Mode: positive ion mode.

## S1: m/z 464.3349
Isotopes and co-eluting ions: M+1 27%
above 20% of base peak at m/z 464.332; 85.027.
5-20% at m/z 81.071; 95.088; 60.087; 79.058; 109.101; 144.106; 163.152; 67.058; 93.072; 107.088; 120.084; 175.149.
By mass alone: 107.088 C8H11+, 93.072 C7H9+, 81.071 C6H9+. tR 2.8 min.

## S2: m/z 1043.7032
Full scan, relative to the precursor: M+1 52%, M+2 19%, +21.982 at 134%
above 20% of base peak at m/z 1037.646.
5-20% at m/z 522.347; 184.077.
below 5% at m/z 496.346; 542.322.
Best ion formula, uncertain: C52H105N2O14P2+. This ion alone may not settle the call. tR 2.8 min.

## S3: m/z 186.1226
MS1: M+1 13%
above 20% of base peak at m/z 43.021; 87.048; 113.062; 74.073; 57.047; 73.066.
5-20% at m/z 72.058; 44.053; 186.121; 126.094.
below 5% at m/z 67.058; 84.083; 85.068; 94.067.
By mass alone: 74.073 C2H8N3+. tR 2.8 min.

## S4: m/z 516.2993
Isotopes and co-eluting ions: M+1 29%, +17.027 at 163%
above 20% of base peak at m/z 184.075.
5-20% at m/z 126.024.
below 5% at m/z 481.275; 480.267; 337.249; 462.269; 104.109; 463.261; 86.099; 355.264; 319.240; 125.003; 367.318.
Formula candidates: C24H48NNaO7P+ 0.38. tR 2.8 min.

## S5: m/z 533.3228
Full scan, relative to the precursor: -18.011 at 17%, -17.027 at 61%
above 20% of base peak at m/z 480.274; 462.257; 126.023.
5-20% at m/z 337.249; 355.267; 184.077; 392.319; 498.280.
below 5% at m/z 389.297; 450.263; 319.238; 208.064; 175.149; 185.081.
Composition C26H49N2O7S+; not identified further. Class: Steroids and steroid derivatives. tR 2.8 min.
Annotated peaks: m/z 126.023 C2H8NO3S+ | m/z 184.077 C12H10NO+ | m/z 462.257 C22H40NO7S+ (C4H9N lost)

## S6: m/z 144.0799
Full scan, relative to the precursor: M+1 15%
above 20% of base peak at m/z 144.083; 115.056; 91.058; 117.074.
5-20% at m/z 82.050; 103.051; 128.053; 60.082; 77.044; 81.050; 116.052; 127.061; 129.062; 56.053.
Best ion formula, uncertain: C10H10N+. tR 2.8 min.

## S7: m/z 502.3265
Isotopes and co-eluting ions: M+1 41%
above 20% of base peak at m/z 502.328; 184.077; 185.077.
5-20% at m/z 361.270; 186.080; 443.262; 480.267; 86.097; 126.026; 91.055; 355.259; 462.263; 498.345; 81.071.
Best ion formula, uncertain: C26H49NO6P+. tR 2.8 min.
Annotated peaks: m/z 81.071 C6H9+ | m/z 86.097 C5H12N+ | m/z 91.055 C7H7+ | m/z 184.077 C12H10NO+ | m/z 443.262 C23H40O6P+ (C3H9N lost) | m/z 502.328 precursor

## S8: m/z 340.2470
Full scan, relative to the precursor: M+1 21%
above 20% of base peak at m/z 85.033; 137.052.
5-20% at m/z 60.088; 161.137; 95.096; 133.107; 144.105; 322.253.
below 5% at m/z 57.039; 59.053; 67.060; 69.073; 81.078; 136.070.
Best ion formula, uncertain: C19H34NO4+. Some main peaks are unassigned, so the spectrum may be mixed. tR 2.8 min.

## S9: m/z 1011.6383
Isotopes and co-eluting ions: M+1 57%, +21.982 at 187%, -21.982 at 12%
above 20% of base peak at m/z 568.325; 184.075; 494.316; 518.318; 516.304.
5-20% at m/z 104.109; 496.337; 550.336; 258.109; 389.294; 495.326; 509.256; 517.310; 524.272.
Composition C50H97N2O14P2+; not identified further. Class: Glycerophospholipids. This ion alone may not settle the call. tR 2.8 min.
Annotated peaks: m/z 104.109 C5H14NO+ | m/z 184.075 C5H15NO4P+

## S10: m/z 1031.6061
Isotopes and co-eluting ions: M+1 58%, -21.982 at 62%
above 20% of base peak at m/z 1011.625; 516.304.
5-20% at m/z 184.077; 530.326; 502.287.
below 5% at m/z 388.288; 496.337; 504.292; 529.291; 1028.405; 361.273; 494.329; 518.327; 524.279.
Composition C52H93N2O14P2+; not identified further. This ion alone may not settle the call. tR 2.8 min.

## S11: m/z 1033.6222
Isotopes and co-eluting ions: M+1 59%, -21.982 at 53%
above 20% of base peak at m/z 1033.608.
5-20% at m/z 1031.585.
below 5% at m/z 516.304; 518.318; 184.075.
Composition C50H96N2NaO14P2+; not identified further. This ion alone may not settle the call. tR 2.8 min.

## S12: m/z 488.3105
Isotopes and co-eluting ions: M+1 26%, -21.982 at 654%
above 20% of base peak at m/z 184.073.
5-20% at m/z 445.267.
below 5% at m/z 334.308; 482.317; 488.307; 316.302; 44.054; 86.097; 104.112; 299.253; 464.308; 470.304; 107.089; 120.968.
A weak lead: LPC 17:2, C25H48NO7P, [M+H-H2O]+. tR 2.9 min.
Annotated peaks: m/z 184.073 C5H15NO4P+

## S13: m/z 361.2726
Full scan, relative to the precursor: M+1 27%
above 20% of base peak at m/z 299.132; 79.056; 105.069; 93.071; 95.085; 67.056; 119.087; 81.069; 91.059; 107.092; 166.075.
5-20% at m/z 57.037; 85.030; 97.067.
Composition C23H37O3+; not identified further. tR 2.9 min.

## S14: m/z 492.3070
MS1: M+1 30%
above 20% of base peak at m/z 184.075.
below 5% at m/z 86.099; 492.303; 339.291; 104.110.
A weak lead: LPC 16:2, C24H46NO7P, [M+H]+. This scan alone may not settle the call. tR 2.9 min.
Annotated peaks: m/z 184.075 C5H15NO4P+

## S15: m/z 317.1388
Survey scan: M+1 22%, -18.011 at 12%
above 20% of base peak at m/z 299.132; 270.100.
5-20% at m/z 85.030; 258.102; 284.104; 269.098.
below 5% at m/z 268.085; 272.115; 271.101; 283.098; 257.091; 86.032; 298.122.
Mass differences fit H2O to 299.132. By mass alone: 85.030 C4H5O2+. tR 2.9 min.

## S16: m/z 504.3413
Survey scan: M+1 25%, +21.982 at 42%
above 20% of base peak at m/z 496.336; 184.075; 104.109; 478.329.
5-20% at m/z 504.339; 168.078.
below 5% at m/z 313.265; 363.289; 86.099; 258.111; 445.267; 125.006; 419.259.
Best ion formula, uncertain: C26H51NO6P+. This ion alone may not settle the call. tR 2.9 min.
Annotated peaks: m/z 104.109 C5H14NO+ | m/z 168.078 C5H15NO3P+ | m/z 184.075 C5H15NO4P+ | m/z 478.329 C24H49NO6P+ (C2H2 lost)

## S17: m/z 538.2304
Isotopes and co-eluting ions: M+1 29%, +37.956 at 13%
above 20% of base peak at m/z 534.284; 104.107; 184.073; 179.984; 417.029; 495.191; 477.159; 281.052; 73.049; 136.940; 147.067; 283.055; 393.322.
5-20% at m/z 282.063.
Composition C25H42KNO7P+; not identified further. Class: Glycerophospholipids. This ion alone may not settle the call. tR 2.9 min.
Annotated peaks: m/z 104.107 C5H14NO+ | m/z 147.067 C6H11O4+ | m/z 179.984 C2H8KNO4P+ | m/z 184.073 C5H15NO4P+ | m/z 495.191 C23H37KO7P+ (C2H5N lost)

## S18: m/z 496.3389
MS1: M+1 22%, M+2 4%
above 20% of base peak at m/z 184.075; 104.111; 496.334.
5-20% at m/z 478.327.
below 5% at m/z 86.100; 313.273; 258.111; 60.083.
Composition C24H51NO7P+; not identified further. Class: Glycerophospholipids. This scan alone may not settle the call. tR 2.9 min.
Annotated peaks: m/z 184.075 C5H15NO4P+

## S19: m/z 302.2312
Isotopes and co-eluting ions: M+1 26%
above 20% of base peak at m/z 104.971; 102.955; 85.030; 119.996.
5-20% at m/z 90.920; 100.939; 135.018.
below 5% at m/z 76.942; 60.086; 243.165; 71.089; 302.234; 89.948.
Best ion formula, uncertain: C16H32NO4+. Some main peaks are unassigned, so the spectrum may be mixed. tR 2.9 min.

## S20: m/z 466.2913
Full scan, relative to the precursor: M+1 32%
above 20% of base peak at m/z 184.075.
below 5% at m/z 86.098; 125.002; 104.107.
C22H45NO7P+; most likely C22H44NO7P as [M+H]+. No structure assigned. Class: Glycerophospholipids. tR 2.9 min.
Annotated peaks: m/z 184.075 C5H15NO4P+

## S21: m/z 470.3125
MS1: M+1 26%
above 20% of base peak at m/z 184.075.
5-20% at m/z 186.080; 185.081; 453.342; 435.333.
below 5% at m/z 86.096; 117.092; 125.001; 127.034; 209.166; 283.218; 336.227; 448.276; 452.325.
Best ion formula, uncertain: C22H47NO7P+. The selected precursor is its M+2 isotope peak. tR 2.9 min.

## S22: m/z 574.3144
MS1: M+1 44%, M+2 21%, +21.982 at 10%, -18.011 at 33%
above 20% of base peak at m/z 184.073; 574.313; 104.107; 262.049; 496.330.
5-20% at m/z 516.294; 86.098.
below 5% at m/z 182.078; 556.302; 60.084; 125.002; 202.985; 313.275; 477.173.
Formula candidates: C28H49NO9P+ 0.55; C27H48N3O8S+ 0.17. If right, neutral C28H48NO9P, [M+H]+. Under C28H49NO9P+: fragments: 262.049 C9H13NO6P+, 104.107 C5H14NO+, 86.098 C5H12N+. tR 2.9 min.

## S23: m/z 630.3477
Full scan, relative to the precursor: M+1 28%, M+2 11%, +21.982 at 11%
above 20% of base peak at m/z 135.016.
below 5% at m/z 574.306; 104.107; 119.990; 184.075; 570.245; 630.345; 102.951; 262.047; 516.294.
Formula candidates: C28H58NO10P2+ 0.25. tR 2.9 min.

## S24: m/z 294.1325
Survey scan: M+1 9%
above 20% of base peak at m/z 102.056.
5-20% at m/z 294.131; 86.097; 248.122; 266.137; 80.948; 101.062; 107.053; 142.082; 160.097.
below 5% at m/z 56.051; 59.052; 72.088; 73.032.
By mass alone: 102.056 C4H8NO2+, 101.062 C5H9O2+, 86.097 C5H12N+. tR 2.9 min.

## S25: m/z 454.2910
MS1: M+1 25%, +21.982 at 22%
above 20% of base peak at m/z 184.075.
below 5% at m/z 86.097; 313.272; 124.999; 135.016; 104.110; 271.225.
A weak lead: LPC 13:0 or its isomer PC O-13:0, C21H44NO7P, [M+H]+. tR 2.9 min.
Annotated peaks: m/z 184.075 C5H15NO4P+

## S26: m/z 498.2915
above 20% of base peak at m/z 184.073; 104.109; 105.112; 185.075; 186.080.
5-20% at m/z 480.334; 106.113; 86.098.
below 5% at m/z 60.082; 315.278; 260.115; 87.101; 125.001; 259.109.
Best ion formula, uncertain: C26H45NO6P+. This ion alone may not settle the call. tR 2.9 min.
Annotated peaks: m/z 86.098 C5H12N+ | m/z 104.109 C5H14NO+

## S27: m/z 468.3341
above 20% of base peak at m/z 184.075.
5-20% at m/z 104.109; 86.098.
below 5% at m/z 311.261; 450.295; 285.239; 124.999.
By mass alone: 104.109 C5H14NO+, 86.098 C5H12N+. tR 3.0 min.

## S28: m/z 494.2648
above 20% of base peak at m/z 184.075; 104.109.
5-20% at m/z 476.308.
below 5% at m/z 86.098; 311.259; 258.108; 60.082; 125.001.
By mass alone: 104.109 C5H14NO+. Possible markers: 104.109 (choline). Formula candidates: C26H41NO6P+ 0.30. tR 3.0 min.

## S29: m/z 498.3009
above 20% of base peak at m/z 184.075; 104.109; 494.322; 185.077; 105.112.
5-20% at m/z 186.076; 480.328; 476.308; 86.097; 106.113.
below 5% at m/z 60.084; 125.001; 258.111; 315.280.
Best ion formula, uncertain: C26H45NO6P+. This ion alone may not settle the call. tR 3.0 min.
Annotated peaks: m/z 86.097 C5H12N+ | m/z 104.109 C5H14NO+ | m/z 184.075 C5H15NO4P+

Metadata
Organism or sample type: Haliotis discus hannai
Mass spectrometer: ABI Sciex 5600 TripleTOF
Study design: Juvenile Pacific abalone were acclimated at 10 °C or 30 °C for 62 days, then exposed to acute 31 °C heat stress. Hepatopancreas metabolomes were compared before and after heat exposure to study metabolic adaptation to heat.
Acclimation: 30 °C for 62 days
Material: hepatopancreas
Treatment: 31 °C acute heat for 3 hours
Method: positive ion mode, HILIC
Sample metadata: chromatography: HILIC; Acquity UPLC BEH Amide (100 x 2.1mm, 1.7µm)
Title: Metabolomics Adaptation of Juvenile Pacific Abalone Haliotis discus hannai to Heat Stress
